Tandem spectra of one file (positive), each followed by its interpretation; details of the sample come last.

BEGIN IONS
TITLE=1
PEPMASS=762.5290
760.5948 56
760.5366 10
759.5847 9
758.5815 12
751.9740 5
579.5209 7
578.5248 52 C33H73NO4P+ (C7H4O6 lost)
577.5114 47
576.4952 21
575.4981 41
575.4342 8
573.7572 7
500.3936 12 C28H54NO6+
499.3611 7 C28H51O7+
498.3655 23
486.8477 5
326.2879 7
301.1356 7
247.2346 6
242.0146 5
239.2392 10
186.0758 8
185.0727 7
184.1016 11
184.0720 100 C5H15NO4P+
109.1002 9 C8H13+
104.1089 7
95.0819 5
END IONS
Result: Likely formula C40H76NO10P ([M+H]+, ion C40H77NO10P+). Likely class: Glycerophospholipids. Eluted at 389 s.

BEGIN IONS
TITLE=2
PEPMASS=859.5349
859.5386 10 C43H81NaO13P+ precursor
857.5131 8
822.4279 6
658.4380 9
654.3531 8
621.5007 10
605.0131 7
603.5392 7 C39H71O4+
582.7808 6
579.2750 10
579.2115 7
578.5390 8
578.2582 10
576.5215 7
540.1928 7
534.3340 10
514.3875 7
504.3202 12
425.3236 11
339.2926 7
339.2324 12
335.8428 7
313.2747 9 C19H37O3+
301.0037 10
297.9689 10
296.1992 6
283.0170 100
239.2622 12
END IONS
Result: Tentatively the lipid PI 34:1 (C43H81O13P, [M+Na]+). A better scan would help confirm this. Eluted at 403 s.

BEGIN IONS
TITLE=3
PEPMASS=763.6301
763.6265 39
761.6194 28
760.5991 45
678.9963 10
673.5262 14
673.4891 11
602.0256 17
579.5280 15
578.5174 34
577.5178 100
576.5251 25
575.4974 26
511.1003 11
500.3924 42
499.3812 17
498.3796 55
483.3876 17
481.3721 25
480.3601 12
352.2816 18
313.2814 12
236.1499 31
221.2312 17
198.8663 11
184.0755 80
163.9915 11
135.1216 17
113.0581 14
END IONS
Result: Ion formula probably C42H88N2O7P+. Eluted at 404 s.

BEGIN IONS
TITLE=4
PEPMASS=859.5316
859.5236 9 C43H81NaO13P+ precursor
857.4906 8
735.3949 11
714.3233 9
669.4668 8
600.5039 10
599.5003 18
580.2119 8
578.5412 32
578.2448 17
577.5259 33
577.4592 11 C32H66O6P+
575.5454 9
560.3268 8
548.3738 9
532.7697 9
505.3288 8
479.3308 11 C28H48O4P+
448.1368 10
431.0489 10
415.2262 8
381.2405 8
285.0218 13
283.0183 100 C6H13NaO9P+
262.0520 9
249.1907 15
240.9856 9 C7H7NaO6P+
227.9985 10
END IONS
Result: Likely formula C43H81O13P ([M+Na]+, ion C43H81NaO13P+). Eluted at 439 s.

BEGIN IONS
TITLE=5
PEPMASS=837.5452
783.5701 16
782.5615 9
780.5344 21
671.4738 10 C37H67O10+ (C6H15O3P lost)
597.5040 13 C36H70O4P+
579.5333 11 C37H71O4+
578.5508 17
578.5085 27
577.6006 10
577.5162 100 C37H69O4+
576.5038 26
575.5026 58 C37H67O4+
547.1360 10
504.3477 11
453.2733 12
313.2642 9
265.2531 14 C18H33O+
242.8624 9
239.2431 13
227.1053 9
211.2462 9
167.1501 10
163.1468 12
146.9788 18
135.1193 16
131.1429 10 C8H19O+
109.1050 10
95.0826 8
END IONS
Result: Likely formula C43H81O13P ([M+H]+, ion C43H82O13P+). Eluted at 444 s.

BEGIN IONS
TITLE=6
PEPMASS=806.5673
749.5427 15 C44H78O7P+ (C2H3NO lost)
748.4882 22 C42H71NO8P+ (C4H10 lost)
747.4876 30
719.4696 16 C41H68O8P+ (C5H13N lost)
717.4399 13
653.1158 11
634.4062 8
625.5219 16
624.5057 34
623.4977 74
621.4766 22
603.5339 18 C39H71O4+
601.5193 23 C39H69O4+
563.1249 10
525.3065 14
478.3886 9 C29H52NO4+
467.1993 15
453.1917 9
326.2417 13
299.1650 11 C19H23O3+
247.2468 14
185.1252 12
184.0701 16
149.1348 10
147.9785 8 C3H3NO4P+
146.9818 100
121.1072 12
95.0848 10 C7H11+
END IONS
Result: Ion formula probably C46H81NO8P+. Eluted at 420 s.

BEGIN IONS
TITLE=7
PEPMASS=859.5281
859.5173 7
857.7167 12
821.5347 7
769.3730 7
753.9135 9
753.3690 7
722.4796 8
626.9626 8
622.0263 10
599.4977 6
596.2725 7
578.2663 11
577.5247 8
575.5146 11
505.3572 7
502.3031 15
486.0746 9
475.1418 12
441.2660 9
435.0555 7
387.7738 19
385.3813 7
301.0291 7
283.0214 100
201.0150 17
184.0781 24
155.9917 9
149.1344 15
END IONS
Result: Probably PI 34:1, C43H81O13P, as [M+Na]+. Eluted at 407 s.

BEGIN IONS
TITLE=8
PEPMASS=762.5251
760.6505 16
760.5952 22
760.5548 17
756.5067 8
605.7491 11
578.5303 28 C33H73NO4P+ (C7H4O6 lost)
578.4666 18
577.5284 55 C34H74O4P+ (C6H3NO6 lost)
577.4565 21 C32H66O6P+ (C8H11NO4 lost)
576.5289 13
576.4803 12
575.5299 18
575.4846 22
502.4075 8 C28H56NO6+
500.3955 12 C28H54NO6+
499.4029 9 C29H55O6+
498.3549 36 C24H53NO7P+
498.3009 15
404.6868 9
365.0062 14
318.7117 9
240.2430 9
236.1549 13
185.0835 10 C12H11NO+•
184.0943 26
184.0714 100
123.1163 14 C9H15+
121.1031 8
END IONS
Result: Ion formula probably C40H77NO10P+. Eluted at 386 s.

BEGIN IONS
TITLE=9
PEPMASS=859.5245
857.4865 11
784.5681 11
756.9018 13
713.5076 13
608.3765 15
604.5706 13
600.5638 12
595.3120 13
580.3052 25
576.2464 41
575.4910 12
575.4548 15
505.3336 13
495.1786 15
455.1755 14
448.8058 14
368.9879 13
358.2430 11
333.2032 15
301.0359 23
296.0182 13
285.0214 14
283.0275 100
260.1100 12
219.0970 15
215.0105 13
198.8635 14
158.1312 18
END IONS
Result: Ion formula probably C43H81NaO13P+. A better scan would help confirm this. Eluted at 400 s.

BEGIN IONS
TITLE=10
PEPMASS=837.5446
835.6241 6
756.9702 7
721.4907 7
599.4695 8 C31H68O8P+
598.4890 11
579.5240 12
578.5179 55
577.5132 100
577.4325 7 C31H61O9+
576.5131 26 C37H68O4+•
575.5106 27
337.1812 7 C22H25O3+
337.0883 7
320.2460 10
313.2725 7 C19H37O3+
266.3199 9
265.2574 8
264.0612 7
263.2466 9
260.1082 7
252.0027 9
239.2399 12
184.0711 8
151.1480 10 C11H19+
146.1086 8
124.9984 7
109.1058 15
95.0888 9
END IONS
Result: Probably PI 34:1, C43H81O13P, as [M+H]+. Eluted at 445 s.

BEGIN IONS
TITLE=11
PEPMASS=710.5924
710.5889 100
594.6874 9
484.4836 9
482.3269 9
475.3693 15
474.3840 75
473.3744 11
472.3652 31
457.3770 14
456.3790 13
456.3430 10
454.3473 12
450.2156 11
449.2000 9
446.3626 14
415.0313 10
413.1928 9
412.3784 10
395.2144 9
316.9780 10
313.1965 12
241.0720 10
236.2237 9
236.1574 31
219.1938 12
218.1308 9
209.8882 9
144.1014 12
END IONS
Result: Ion formula probably C42H80NO7+. Eluted at 437 s.

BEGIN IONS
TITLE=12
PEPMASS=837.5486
810.6123 9
782.5497 9
781.5725 9
589.5793 9
578.5231 28
578.4308 11
577.5214 100 C37H69O4+
577.4676 25 C32H65O8+
576.5387 24
575.5059 34 C37H67O4+
472.2371 9
465.2469 14 C18H42O11P+
394.0304 14
337.2168 9
319.2639 8 C21H35O2+
265.2557 29
265.2346 14
261.0060 12
243.1462 9
230.0589 10 C13H10O4+•
185.0811 10 C9H13O4+
161.1296 10
155.1413 10
152.1920 10
135.1172 20 C10H15+
129.1046 11
121.1014 15 C9H13+
109.0967 13
END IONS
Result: Probably PI 34:1, C43H81O13P, as [M+H]+. Eluted at 436 s.

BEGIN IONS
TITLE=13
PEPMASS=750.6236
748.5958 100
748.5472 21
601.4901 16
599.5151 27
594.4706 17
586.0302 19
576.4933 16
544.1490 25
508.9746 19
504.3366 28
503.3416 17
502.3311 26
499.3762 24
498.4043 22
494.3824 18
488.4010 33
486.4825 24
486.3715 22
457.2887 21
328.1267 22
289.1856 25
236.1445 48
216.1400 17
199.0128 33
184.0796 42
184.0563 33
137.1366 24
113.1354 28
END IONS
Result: Ion formula probably C45H84NO7+. A better scan would help confirm this. Eluted at 447 s.

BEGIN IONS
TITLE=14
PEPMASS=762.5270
760.6057 67
759.5928 17
680.8649 13
654.8514 12
634.8999 16
578.5262 37 C33H73NO4P+ (C7H4O6 lost)
578.4832 13
577.5076 88
576.5080 67 C33H71NO4P+ (C7H6O6 lost)
575.5229 53 C34H71O6+ (C6H6NO4P lost)
575.4900 100 C33H67O7+ (C7H10NO3P lost)
504.2359 12
498.3737 17 C28H53NO4P+
495.4365 16
474.2204 20
474.0957 24
402.1741 12
341.2848 17 C24H37O+
338.2880 14
326.2834 23 C23H36N+
326.2566 21
272.8612 19
265.2621 14
247.2355 13
240.2518 12
239.2352 16
185.0806 40 C9H13O4+
184.0739 67 C5H15NO4P+
END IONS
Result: Ion formula probably C40H77NO10P+. Eluted at 377 s.

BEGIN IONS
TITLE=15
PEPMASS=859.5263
859.5284 15 C43H81NaO13P+ precursor
725.3784 10
603.3568 10
601.5131 11
575.5028 11
517.3834 12 C30H54NaO5+
505.3624 11
504.3487 20
503.1321 11
502.3241 20
493.3009 18
486.2115 11
458.7343 11
445.2460 14
440.2496 11
434.1493 12
366.8867 16
283.0196 100
282.9021 19
276.0102 15
267.1146 14
261.0386 11
259.0411 10
257.1440 15
256.9584 12
256.1550 15
246.9449 13 CH5NaO11P+
235.9925 13
END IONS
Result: Ion formula probably C43H81NaO13P+. Eluted at 401 s.

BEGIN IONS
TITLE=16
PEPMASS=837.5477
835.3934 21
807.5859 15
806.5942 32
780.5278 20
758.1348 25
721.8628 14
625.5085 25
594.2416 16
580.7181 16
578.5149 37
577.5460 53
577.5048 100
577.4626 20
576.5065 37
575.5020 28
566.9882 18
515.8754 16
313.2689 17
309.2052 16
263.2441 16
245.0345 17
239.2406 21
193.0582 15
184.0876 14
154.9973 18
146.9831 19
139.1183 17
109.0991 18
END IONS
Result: Tentatively the lipid PI 34:1 (C43H81O13P, [M+H]+). Eluted at 443 s.

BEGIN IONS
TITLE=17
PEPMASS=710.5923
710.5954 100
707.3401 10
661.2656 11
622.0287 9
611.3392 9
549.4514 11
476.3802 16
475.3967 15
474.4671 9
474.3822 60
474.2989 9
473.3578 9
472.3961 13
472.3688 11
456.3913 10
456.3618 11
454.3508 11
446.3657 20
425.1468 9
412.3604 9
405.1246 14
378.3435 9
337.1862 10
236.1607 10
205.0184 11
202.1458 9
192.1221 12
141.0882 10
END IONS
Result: Ion formula probably C42H80NO7+. A better scan would help confirm this. Eluted at 436 s.

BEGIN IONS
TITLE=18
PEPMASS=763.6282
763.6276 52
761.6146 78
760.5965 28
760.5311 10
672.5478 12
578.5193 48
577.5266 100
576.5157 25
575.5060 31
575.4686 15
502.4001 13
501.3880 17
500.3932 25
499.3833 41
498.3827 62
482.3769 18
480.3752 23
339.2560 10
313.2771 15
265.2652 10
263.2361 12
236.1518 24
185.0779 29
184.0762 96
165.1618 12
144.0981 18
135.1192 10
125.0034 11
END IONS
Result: Formula: undetermined. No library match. Eluted at 432 s.

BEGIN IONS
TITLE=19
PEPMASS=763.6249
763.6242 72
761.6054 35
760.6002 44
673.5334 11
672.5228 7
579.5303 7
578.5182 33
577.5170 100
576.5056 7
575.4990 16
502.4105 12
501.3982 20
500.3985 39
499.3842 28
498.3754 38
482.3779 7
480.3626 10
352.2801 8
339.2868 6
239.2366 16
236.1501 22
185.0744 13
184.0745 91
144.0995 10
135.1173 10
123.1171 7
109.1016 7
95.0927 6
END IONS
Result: By mass alone: 135.1173 C10H15+, 123.1171 C9H15+, 109.1016 C8H13+. Formula: undetermined. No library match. Eluted at 454 s.

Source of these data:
MS platform: maXis
Method: UPLC C18 reversed phase, maXis Q-TOF, ESI positive
Run type: pooled QC
Data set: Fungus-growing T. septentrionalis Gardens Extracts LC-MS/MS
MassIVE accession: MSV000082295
